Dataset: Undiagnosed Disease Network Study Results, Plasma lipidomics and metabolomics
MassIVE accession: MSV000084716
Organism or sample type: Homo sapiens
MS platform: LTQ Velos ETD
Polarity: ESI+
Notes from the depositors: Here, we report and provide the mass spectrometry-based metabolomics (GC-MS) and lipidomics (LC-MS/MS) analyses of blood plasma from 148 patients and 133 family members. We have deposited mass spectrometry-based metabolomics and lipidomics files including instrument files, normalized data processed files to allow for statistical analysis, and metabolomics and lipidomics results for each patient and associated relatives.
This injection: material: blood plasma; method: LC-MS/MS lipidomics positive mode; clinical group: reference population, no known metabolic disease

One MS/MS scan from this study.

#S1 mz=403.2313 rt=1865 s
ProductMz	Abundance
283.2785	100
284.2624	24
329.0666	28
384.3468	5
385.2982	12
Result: Ion formula probably C20H35O8+. This scan alone may not settle the call. Some main peaks are unassigned, so the spectrum may be mixed.
